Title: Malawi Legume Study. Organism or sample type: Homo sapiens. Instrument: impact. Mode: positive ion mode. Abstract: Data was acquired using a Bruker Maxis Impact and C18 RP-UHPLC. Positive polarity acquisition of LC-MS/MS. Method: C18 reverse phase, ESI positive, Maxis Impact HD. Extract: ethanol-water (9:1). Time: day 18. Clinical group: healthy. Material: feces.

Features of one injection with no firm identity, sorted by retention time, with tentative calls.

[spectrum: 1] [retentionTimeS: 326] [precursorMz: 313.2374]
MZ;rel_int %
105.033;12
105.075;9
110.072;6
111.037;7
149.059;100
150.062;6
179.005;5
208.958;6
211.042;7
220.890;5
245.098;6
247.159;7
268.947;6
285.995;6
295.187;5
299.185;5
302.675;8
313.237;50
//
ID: Ion formula probably C18H33O4+. This scan alone may not settle the call.
Peak assignments: 105.033 C7H5O+ | 149.059 C9H9O2+ | 313.237 precursor

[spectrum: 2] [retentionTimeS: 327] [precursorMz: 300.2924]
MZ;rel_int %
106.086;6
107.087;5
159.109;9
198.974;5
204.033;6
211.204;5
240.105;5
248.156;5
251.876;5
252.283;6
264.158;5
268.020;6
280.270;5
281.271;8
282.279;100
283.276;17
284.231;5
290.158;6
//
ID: Likely formula C18H37NO2 ([M+H]+, ion C18H38NO2+). This scan alone may not settle the call.
Peak assignments: 106.086 C4H12NO2+ | 282.279 C18H36NO+

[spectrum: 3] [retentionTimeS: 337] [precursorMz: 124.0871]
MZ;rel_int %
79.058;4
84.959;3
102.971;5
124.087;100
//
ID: Ion formula probably C6H10N3+. This scan alone may not settle the call.

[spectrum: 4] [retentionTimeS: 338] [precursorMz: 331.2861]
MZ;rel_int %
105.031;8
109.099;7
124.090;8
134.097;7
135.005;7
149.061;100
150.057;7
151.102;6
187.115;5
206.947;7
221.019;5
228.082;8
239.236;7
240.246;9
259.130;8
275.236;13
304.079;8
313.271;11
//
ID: Ion formula probably C19H39O4+.

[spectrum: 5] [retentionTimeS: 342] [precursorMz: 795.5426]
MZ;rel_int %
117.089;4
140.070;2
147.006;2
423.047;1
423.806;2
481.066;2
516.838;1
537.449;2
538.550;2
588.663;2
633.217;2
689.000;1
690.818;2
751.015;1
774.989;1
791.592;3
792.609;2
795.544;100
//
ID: Ion formula probably C39H80NaO14+. This ion alone may not settle the call.

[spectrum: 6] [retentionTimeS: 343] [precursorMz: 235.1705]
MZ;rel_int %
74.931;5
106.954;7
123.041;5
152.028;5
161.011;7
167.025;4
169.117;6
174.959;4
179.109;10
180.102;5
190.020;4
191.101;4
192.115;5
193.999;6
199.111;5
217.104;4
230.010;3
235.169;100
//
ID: Ion formula probably C15H23O2+. This scan alone may not settle the call.

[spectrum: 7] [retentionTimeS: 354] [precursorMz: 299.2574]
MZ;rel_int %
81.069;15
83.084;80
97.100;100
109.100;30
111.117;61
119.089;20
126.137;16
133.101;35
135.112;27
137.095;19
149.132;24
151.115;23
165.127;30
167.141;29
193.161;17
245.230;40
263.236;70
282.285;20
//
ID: The ion is C18H35O3+. This scan alone may not settle the call.

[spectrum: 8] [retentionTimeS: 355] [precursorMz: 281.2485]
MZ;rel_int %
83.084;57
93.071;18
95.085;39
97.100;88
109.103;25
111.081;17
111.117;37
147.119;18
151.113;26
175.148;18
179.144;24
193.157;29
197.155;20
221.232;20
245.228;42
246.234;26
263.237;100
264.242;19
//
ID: Likely formula C18H32O2 ([M+H]+, ion C18H33O2+).
Peak assignments: 95.085 C7H11+ | 97.100 C7H13+ | 111.081 C7H11O+ | 111.117 C8H15+ | 151.113 C10H15O+ | 179.144 C12H19O+ | 197.155 C12H21O2+ | 245.228 C18H29+ | 263.237 C18H31O+
